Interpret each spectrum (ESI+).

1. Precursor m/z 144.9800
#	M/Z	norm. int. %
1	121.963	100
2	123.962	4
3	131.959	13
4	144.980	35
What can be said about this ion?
Reads as inorganic or metal-containing ion. A better scan would help confirm this. Eluted at 7.5 min.

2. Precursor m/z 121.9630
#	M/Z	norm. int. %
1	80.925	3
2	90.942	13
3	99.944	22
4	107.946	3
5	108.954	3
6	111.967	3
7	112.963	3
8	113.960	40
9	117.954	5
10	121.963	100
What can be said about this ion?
Reads as inorganic or metal-containing ion. Eluted at 7.5 min.

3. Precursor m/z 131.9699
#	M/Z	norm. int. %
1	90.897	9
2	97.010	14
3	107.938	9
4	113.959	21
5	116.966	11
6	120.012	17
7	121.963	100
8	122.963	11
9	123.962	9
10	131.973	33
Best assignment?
Reads as inorganic or metal-containing ion. A better scan would help confirm this. Eluted at 7.5 min.

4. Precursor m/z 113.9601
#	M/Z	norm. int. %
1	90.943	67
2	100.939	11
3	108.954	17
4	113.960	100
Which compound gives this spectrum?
Reads as inorganic or metal-containing ion. Eluted at 7.5 min.

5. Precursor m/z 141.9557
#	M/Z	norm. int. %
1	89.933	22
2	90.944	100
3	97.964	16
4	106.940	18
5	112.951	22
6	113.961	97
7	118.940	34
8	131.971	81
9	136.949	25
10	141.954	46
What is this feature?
Reads as inorganic or metal-containing ion. Eluted at 7.6 min.

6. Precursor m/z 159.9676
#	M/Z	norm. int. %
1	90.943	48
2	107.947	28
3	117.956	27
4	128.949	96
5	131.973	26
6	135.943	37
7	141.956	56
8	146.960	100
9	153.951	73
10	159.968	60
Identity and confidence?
Reads as inorganic or metal-containing ion. Eluted at 7.6 min.

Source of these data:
Organism: Homo sapiens
Acquired on: maXis
Material: skin
Clinical group: healthy
Project: DrugMetabolism
